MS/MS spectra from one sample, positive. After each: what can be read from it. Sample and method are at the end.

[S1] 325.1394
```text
mz[325.1408] = 1000 "precursor";
mz[293.1159] = 632;
mz[261.1117] = 571;
mz[307.1177] = 530;
mz[247.0962] = 453 "C14H15O4+ (CH6N2O2 lost)";
mz[289.1067] = 439;
mz[219.1020] = 424 "C13H15O3+";
mz[201.0912] = 383 "C13H13O2+";
mz[279.1205] = 375;
mz[280.1181] = 365 "C14H18NO5+ (CH3NO lost)";
mz[205.0865] = 340 "C12H13O3+";
mz[233.0809] = 337 "C13H13O4+ (C2H8N2O2 lost)";
mz[229.0860] = 336 "C14H13O3+ (CH8N2O3 lost)";
mz[173.0961] = 322 "C12H13O+"
```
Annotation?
Tentative composition C15H21N2O6+. Retention time: 11.0 min.

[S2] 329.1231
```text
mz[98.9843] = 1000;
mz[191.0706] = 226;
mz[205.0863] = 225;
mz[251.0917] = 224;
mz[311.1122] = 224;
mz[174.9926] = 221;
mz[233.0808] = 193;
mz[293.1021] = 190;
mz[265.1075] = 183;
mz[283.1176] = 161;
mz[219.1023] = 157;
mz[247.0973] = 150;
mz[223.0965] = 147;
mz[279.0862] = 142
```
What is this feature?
Precursor loses H2O to 311.1122, 2 H2O to 293.1021, CH2O2 to 283.1176, CH2O2 + H2O to 265.1075. No confident formula. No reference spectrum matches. Retention time: 11.0 min.

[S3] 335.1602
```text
mz[335.1607] = 1000 "precursor";
mz[303.1344] = 786 "C16H19N2O4+ (CH4O lost)";
mz[303.0980] = 143;
mz[275.1404] = 125;
mz[289.1045] = 119;
mz[201.0914] = 110 "C13H13O2+";
mz[317.1031] = 106;
mz[285.1252] = 100;
mz[229.0862] = 95 "C14H13O3+";
mz[317.1508] = 95 "C17H21N2O4+ (H2O lost)";
mz[243.1013] = 90 "C15H15O3+ (C2H8N2O2 lost)";
mz[271.1321] = 86;
mz[257.0800] = 80;
mz[113.0598] = 74 "C6H9O2+"
```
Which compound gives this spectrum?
Tentative composition C17H23N2O5+. Retention time: 11.0 min.

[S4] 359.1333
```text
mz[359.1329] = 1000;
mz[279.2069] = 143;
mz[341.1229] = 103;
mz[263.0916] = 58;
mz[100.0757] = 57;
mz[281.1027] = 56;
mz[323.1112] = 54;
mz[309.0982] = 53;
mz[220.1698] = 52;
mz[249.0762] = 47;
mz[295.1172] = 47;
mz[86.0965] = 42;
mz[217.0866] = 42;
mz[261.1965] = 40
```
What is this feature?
Precursor loses H2O to 341.1229, 2 H2O to 323.1112, CH2O2 + H2O to 295.1172. Fragments with one fitting formula: 100.0757 C5H10NO+, 86.0965 C5H12N+. Often a marker: 86.0965 (leucine or isoleucine immonium); isomers are possible. No confident formula. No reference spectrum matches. Retention time: 11.1 min.

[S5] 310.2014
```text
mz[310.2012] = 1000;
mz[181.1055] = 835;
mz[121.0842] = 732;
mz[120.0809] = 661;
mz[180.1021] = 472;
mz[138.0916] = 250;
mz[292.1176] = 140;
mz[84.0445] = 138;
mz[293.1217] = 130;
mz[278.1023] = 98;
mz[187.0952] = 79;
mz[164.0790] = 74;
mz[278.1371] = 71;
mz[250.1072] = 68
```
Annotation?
Fragments with one fitting formula: 138.0916 C8H12NO+, 120.0809 C8H10N+, 84.0445 C4H6NO+. Often a marker: 120.0809 (phenylalanine immonium), 84.0445 (glutamate or glutamine fragment); isomers are possible. No confident formula. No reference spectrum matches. Retention time: 11.1 min.

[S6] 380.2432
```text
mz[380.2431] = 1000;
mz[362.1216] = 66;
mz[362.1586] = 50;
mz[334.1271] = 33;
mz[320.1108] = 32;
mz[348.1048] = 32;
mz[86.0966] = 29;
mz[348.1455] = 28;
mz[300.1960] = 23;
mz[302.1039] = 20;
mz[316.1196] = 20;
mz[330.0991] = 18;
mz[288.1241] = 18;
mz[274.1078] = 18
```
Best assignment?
Fragments with one fitting formula: 86.0966 C5H12N+. Often a marker: 86.0966 (leucine or isoleucine immonium); isomers are possible. No confident formula. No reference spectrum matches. Retention time: 11.1 min.

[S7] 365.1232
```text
mz[347.1595] = 1000;
mz[333.1454] = 681;
mz[347.1134] = 638 "C18H19O7+ (H2O lost)";
mz[319.1155] = 583;
mz[333.1078] = 560;
mz[301.1051] = 483;
mz[287.0891] = 369;
mz[259.0963] = 368 "C15H15O4+";
mz[301.1426] = 365;
mz[273.1108] = 357;
mz[231.1021] = 352 "C14H15O3+";
mz[215.1071] = 335 "C14H15O2+";
mz[329.1006] = 322;
mz[213.0912] = 321 "C14H13O2+"
```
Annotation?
Ion C18H21O8+, likely [M+H]+ of C18H20O8; structure open. Retention time: 11.2 min.

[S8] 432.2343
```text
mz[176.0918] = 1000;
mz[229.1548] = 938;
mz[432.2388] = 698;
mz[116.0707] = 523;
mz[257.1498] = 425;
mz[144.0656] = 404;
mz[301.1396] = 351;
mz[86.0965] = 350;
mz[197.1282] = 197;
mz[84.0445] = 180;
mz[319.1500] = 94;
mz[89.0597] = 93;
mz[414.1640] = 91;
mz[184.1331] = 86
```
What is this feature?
Precursor loses C8H13NO5 to 229.1548. Formula candidates: C19H34N3O8+ 0.60. Top candidate: [M+H]+ of C19H33N3O8. Under C19H34N3O8+: fragment formulas: 319.1500 C13H23N2O7+, 301.1396 C13H21N2O6+, 257.1498 C12H21N2O4+, 229.1548 C11H21N2O3+, 197.1282 C10H17N2O2+, 184.1331 C10H18NO2+, 176.0918 C7H14NO4+, 144.0656 C6H10NO3+, 116.0707 C5H10NO2+, 89.0597 C4H9O2+, 86.0965 C5H12N+, 84.0445 C4H6NO+. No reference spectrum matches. Retention time: 11.2 min.

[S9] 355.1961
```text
mz[117.0547] = 1000 "C5H9O3+";
mz[89.0597] = 260 "C4H9O2+";
mz[133.0861] = 208 "C6H13O3+";
mz[319.1169] = 137;
mz[59.0494] = 137 "C3H7O+";
mz[337.1253] = 133;
mz[291.1219] = 115;
mz[285.0097] = 103;
mz[277.1066] = 101;
mz[259.0962] = 90;
mz[91.0574] = 90;
mz[189.0908] = 83 "C12H13O2+";
mz[161.0806] = 80 "C7H13O4+";
mz[323.1278] = 80
```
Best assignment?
Tentatively COC(=O)COCCOCCOCCOCCOCCOCCO or a related isomer (C15H30O9, [M+H]+). Class: Carboxylic acids and derivatives. Retention time: 11.2 min.
Chance of each structure for C15H30O9 [M+H]+: COC(=O)COCCOCCOCCOCCOCCOCCO (0.27); none of these (0.73)

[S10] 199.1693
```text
mz[111.1169] = 1000 "C8H15+ (C4H8O2 lost)";
mz[69.0700] = 1000 "C5H9+";
mz[181.0860] = 666;
mz[139.0755] = 467;
mz[153.0912] = 413;
mz[167.0704] = 364;
mz[93.0700] = 286 "C7H9+";
mz[135.0805] = 260;
mz[125.0598] = 252;
mz[121.0649] = 250;
mz[139.0391] = 234;
mz[97.0649] = 231 "C6H9O+";
mz[163.0755] = 226;
mz[83.0856] = 225 "C6H11+"
```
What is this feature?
Tentatively 5-Dodecanolide, CCCCCCCC1CCCC(=O)O1 (C12H22O2, [M+H]+). Class: Lactones. Retention time: 11.3 min.
Chance of each structure for C12H22O2 [M+H]+: 5-Dodecanolide, CCCCCCCC1CCCC(=O)O1 (0.56); 7-Hexyloxepan-2-one, CCCCCCC1CCCCC(=O)O1 (0.13); 5,5-dibutyloxolan-2-one, CCCCC1(CCCC)CCC(=O)O1 (0.05); none of these (0.26)

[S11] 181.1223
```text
mz[163.1118] = 1000 "C11H15O+ (H2O lost)";
mz[181.1223] = 998 "precursor";
mz[125.0598] = 858 "C7H9O2+ (C4H8 lost)";
mz[121.0842] = 323;
mz[163.0754] = 319;
mz[135.0805] = 310 "C9H11O+ (C2H6O lost)";
mz[121.0648] = 224 "C8H9O+ (C3H8O lost)";
mz[121.1012] = 212 "C9H13+ (C2H4O2 lost)";
mz[123.0805] = 199 "C8H11O+ (C3H6O lost)";
mz[83.0492] = 182 "C5H7O+ (C6H10O lost)";
mz[107.0856] = 178 "C8H11+ (C3H6O2 lost)";
mz[95.0492] = 161 "C6H7O+ (C5H10O lost)";
mz[93.0700] = 156 "C7H9+ (C4H8O2 lost)";
mz[135.1169] = 143 "C10H15+ (CH2O2 lost)"
```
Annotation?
Ion C11H17O2+, likely [M+H]+ of C11H16O2; structure open. Retention time: 11.3 min.

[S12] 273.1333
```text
mz[169.0860] = 1000 "C9H13O3+";
mz[242.1752] = 496;
mz[256.1544] = 408;
mz[224.1283] = 296;
mz[127.0755] = 272 "C7H11O2+";
mz[139.1118] = 254 "C9H15O+";
mz[109.0648] = 238 "C7H9O+";
mz[101.0598] = 236 "C5H9O2+";
mz[114.0914] = 228;
mz[111.0441] = 222 "C6H7O2+";
mz[167.1068] = 190 "C10H15O2+";
mz[121.1012] = 180 "C9H13+";
mz[227.1281] = 163 "C12H19O4+ (CH2O2 lost)";
mz[123.0805] = 159 "C8H11O+"
```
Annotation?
Ion C13H21O6+, likely [M+H]+ of C13H20O6; structure open. Retention time: 11.3 min.

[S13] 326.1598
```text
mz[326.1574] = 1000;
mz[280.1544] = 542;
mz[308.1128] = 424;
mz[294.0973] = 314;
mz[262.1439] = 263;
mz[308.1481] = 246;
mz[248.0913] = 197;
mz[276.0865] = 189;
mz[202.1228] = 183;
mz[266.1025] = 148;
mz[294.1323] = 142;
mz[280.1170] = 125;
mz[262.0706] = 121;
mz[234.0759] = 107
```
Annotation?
Precursor loses CH2O2 to 280.1544, C2H6O to 280.1170, CH2O2 + H2O to 262.1439. No confident formula. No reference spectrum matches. Retention time: 11.3 min.

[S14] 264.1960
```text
mz[264.1960] = 1000 "precursor";
mz[91.0543] = 213 "C7H7+";
mz[172.1333] = 201 "C9H18NO2+ (C7H8 lost)";
mz[229.1073] = 94;
mz[169.0860] = 78;
mz[197.0811] = 48;
mz[232.0968] = 39;
mz[246.1117] = 33;
mz[232.0606] = 32;
mz[137.0601] = 31 "C8H9O2+";
mz[165.0549] = 29;
mz[58.0654] = 28 "C3H8N+";
mz[115.0389] = 28;
mz[204.1022] = 25
```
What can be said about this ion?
Ion C16H26NO2+, likely [M]+ of C16H26NO2; structure open. Retention time: 11.3 min.
Chance of each structure for C16H26NO2 [M]+: COC(=O)CCCCC[N+](C)(C)Cc1ccccc1 (in silico) (0.07); C[N+](C)(CCCCCCC(=O)O)Cc1ccccc1 (in silico) (0.03); none of these (0.90)

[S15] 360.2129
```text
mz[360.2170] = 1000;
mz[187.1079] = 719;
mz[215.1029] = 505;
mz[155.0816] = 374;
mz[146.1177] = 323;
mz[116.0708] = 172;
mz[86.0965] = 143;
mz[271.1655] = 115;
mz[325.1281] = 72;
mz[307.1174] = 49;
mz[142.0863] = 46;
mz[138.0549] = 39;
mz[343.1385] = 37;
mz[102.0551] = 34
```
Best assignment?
Fragments with one fitting formula: 155.0816 C7H11N2O2+, 146.1177 C7H16NO2+, 142.0863 C7H12NO2+, 138.0549 C7H8NO2+, 116.0708 C5H10NO2+, 86.0965 C5H12N+. Often a marker: 86.0965 (leucine or isoleucine immonium); isomers are possible. Formula candidates: C16H30N3O6+ 0.39. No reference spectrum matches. Retention time: 11.3 min.

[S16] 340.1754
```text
mz[340.1757] = 1000 "precursor";
mz[280.1544] = 542 "C15H22NO4+ (C2H4O2 lost)";
mz[308.1133] = 174;
mz[322.1276] = 117;
mz[88.0394] = 114 "C3H6NO2+";
mz[262.1432] = 93 "C15H20NO3+ (C2H6O3 lost)";
mz[262.1063] = 83;
mz[140.0706] = 81 "C7H10NO2+";
mz[294.1695] = 80 "C16H24NO4+ (CH2O2 lost)";
mz[166.0863] = 75 "C9H12NO2+";
mz[322.1629] = 70;
mz[80.0495] = 68 "C5H6N+";
mz[203.1068] = 67 "C13H15O2+";
mz[202.1228] = 64 "C13H16NO+"
```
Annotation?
Ion C17H26NO6+, likely [M+H]+ of C17H25NO6; structure open. Retention time: 11.4 min.

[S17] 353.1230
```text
mz[335.1098] = 1000;
mz[307.1158] = 716;
mz[289.1063] = 712 "C16H17O5+ (CH2O2 + H2O lost)";
mz[321.1453] = 652;
mz[275.0901] = 556;
mz[247.0961] = 524 "C14H15O4+";
mz[215.1068] = 510 "C14H15O2+";
mz[261.1116] = 502 "C15H17O4+ (C2H4O4 lost)";
mz[353.1216] = 501 "precursor";
mz[335.1501] = 486;
mz[289.1434] = 486;
mz[317.1370] = 479;
mz[229.0861] = 432 "C14H13O3+";
mz[317.1015] = 423 "C17H17O6+ (2 H2O lost)"
```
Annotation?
Ion C17H21O8+, likely [M+H]+ of C17H20O8; structure open. Retention time: 11.4 min.

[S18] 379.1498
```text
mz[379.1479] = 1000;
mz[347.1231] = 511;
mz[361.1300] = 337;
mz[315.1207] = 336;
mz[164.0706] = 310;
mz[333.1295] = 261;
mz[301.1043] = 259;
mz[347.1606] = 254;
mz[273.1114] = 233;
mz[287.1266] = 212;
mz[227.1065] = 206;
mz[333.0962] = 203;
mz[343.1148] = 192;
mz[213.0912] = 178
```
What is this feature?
Reads as calcium adduct ion (CaC18H29NO3S+). Retention time: 11.5 min.

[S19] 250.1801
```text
mz[250.1803] = 1000 "precursor";
mz[214.1592] = 383 "C15H20N+ (2 H2O lost)";
mz[232.1698] = 214 "C15H22NO+ (H2O lost)";
mz[186.1278] = 186 "C13H16N+ (C2H8O2 lost)";
mz[218.0813] = 66;
mz[232.0965] = 59;
mz[190.0865] = 52;
mz[215.1279] = 50;
mz[222.1120] = 37;
mz[204.1017] = 33;
mz[216.0442] = 33;
mz[218.0451] = 33;
mz[232.1327] = 32;
mz[218.1178] = 31
```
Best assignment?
Ion C15H24NO2+, likely [M+H]+ of C15H23NO2; structure open. Retention time: 11.5 min.

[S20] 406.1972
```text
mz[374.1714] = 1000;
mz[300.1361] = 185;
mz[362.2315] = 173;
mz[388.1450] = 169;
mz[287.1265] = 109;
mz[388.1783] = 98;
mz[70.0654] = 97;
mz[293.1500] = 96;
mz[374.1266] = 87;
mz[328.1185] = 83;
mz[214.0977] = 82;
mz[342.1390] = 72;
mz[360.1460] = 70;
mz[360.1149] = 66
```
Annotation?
Precursor loses CH4O to 374.1714. Formula candidates: C20H28N3O6+ 0.51. Top candidate: [M+H]+ of C20H27N3O6. Under C20H28N3O6+: fragments: 374.1714 C19H24N3O5+, 328.1185 C18H18NO5+, 293.1500 C15H21N2O4+, 214.0977 C12H12N3O+, 70.0654 C4H8N+. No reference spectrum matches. Retention time: 11.5 min.

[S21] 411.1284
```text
mz[393.1191] = 1000 "C19H21O9+ (H2O lost)";
mz[333.0958] = 722;
mz[379.1489] = 660;
mz[347.1116] = 644;
mz[375.1427] = 632;
mz[287.0915] = 610 "C16H15O5+";
mz[393.1597] = 598;
mz[315.1224] = 568 "C18H19O5+ (CH4O5 lost)";
mz[365.1208] = 565;
mz[411.1313] = 565 "precursor";
mz[287.1274] = 536 "C17H19O4+";
mz[259.0965] = 500 "C15H15O4+";
mz[347.1467] = 487;
mz[319.1182] = 464 "C17H19O6+ (C2H4O4 lost)"
```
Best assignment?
Tentative composition C19H23O10+. Retention time: 11.5 min.

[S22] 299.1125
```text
mz[168.0658] = 1000;
mz[221.0812] = 976 "C12H13O4+ (C2H6O3 lost)";
mz[235.0968] = 821 "C13H15O4+ (CH2O2 + H2O lost)";
mz[281.1024] = 808 "C14H17O6+ (H2O lost)";
mz[193.0862] = 703 "C11H13O3+";
mz[203.0705] = 638 "C12H11O3+ (C2H8O4 lost)";
mz[267.0860] = 632 "C13H15O6+ (CH4O lost)";
mz[253.1070] = 596 "C13H17O5+ (CH2O2 lost)";
mz[281.1373] = 537;
mz[299.1100] = 532 "precursor";
mz[207.0654] = 515 "C11H11O4+ (C3H8O3 lost)";
mz[249.0757] = 515 "C13H13O5+ (CH6O2 lost)";
mz[179.0706] = 512 "C10H11O3+";
mz[175.0755] = 505 "C11H11O2+"
```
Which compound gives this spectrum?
Ion C14H19O7+, likely [M+H]+ of C14H18O7; structure open. Retention time: 11.5 min.

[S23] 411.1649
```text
mz[393.1159] = 1000;
mz[347.1115] = 939;
mz[287.0918] = 883;
mz[333.0960] = 838;
mz[375.1444] = 837 "C20H23O7+ (2 H2O lost)";
mz[365.1213] = 763;
mz[315.1213] = 732;
mz[273.1117] = 724 "C16H17O4+";
mz[315.0860] = 722 "C17H15O6+ (C3H12O3 lost)";
mz[379.1513] = 717;
mz[393.1596] = 710;
mz[287.1278] = 707 "C17H19O4+";
mz[375.1072] = 703;
mz[259.0968] = 676 "C15H15O4+"
```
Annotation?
Ion C20H27O9+, likely [M+H]+ of C20H26O9; structure open. Retention time: 11.6 min.

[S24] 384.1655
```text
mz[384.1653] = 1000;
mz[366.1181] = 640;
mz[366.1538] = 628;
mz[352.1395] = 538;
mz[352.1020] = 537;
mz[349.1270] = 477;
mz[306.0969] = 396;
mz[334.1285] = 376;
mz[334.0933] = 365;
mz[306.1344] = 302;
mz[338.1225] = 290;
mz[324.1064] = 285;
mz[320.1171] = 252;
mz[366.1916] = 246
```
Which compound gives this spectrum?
Ion formula C18H26NO8+; adduct and structure open. Retention time: 11.6 min.

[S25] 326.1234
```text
mz[326.1247] = 1000 "precursor";
mz[280.1545] = 812;
mz[308.1128] = 567 "C15H18NO6+ (H2O lost)";
mz[294.0973] = 498 "C14H16NO6+ (CH4O lost)";
mz[175.1119] = 360 "C12H15O+";
mz[203.1067] = 359 "C13H15O2+";
mz[308.1484] = 357;
mz[248.1282] = 350 "C14H18NO3+ (CH2O4 lost)";
mz[95.0856] = 320 "C7H11+";
mz[276.0866] = 306 "C14H14NO5+ (CH6O2 lost)";
mz[266.1386] = 294;
mz[294.1333] = 273;
mz[262.0710] = 266 "C13H12NO5+ (C2H8O2 lost)";
mz[193.1225] = 252 "C12H17O2+"
```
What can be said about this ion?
Tentative composition C15H20NO7+. Retention time: 11.7 min.

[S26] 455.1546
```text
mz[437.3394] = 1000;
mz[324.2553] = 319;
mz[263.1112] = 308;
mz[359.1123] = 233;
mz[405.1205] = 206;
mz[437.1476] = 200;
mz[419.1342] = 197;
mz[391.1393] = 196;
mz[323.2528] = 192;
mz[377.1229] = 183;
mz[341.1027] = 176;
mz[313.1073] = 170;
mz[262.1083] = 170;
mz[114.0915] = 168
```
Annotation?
Tentative composition C21H27O11+. Retention time: 11.7 min.

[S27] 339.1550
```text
mz[339.1551] = 1000 "precursor";
mz[307.1317] = 600;
mz[321.1336] = 444;
mz[322.1287] = 415 "C16H20NO6+ (NH3 lost)";
mz[275.1272] = 395;
mz[261.1113] = 388;
mz[303.1222] = 372;
mz[321.0954] = 342;
mz[293.1007] = 335;
mz[293.1364] = 326;
mz[215.1068] = 301 "C14H15O2+";
mz[247.0963] = 300 "C14H15O4+ (C2H8N2O2 lost)";
mz[233.0810] = 295 "C13H13O4+";
mz[261.0753] = 266 "C14H13O5+ (C2H10N2O lost)"
```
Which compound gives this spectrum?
Tentative composition C16H23N2O6+. The call may need more than this one scan. Retention time: 11.7 min.

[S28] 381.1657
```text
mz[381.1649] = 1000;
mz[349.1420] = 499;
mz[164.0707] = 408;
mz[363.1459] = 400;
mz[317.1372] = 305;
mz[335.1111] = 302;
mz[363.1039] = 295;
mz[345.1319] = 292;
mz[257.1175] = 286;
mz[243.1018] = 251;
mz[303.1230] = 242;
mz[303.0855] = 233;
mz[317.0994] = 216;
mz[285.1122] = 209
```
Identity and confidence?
Tentative composition C18H25N2O7+. Retention time: 11.7 min.

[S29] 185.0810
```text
mz[153.0911] = 1000;
mz[95.0492] = 963 "C6H7O+ (C3H6O3 lost)";
mz[109.0649] = 888 "C7H9O+ (C2H4O3 lost)";
mz[135.0805] = 602;
mz[111.0805] = 482 "C7H11O+ (C2H2O3 lost)";
mz[107.0856] = 446 "C8H11+ (CH2O4 lost)";
mz[167.1068] = 430;
mz[111.0441] = 381 "C6H7O2+ (C3H6O2 lost)";
mz[125.0962] = 330;
mz[93.0700] = 317 "C7H9+ (C2H4O4 lost)";
mz[125.0599] = 229 "C7H9O2+ (C2H4O2 lost)";
mz[153.0548] = 222 "C8H9O3+ (CH4O lost)";
mz[139.1118] = 202;
mz[121.1013] = 193
```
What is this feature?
Ion formula C9H13O4+; adduct and structure open. Retention time: 11.7 min.

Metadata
Source given for the study: environmental samples
Extract: PPL solid-phase extraction
Method: laboratory 24
Material: algae extract 45% in marine DOM
Study: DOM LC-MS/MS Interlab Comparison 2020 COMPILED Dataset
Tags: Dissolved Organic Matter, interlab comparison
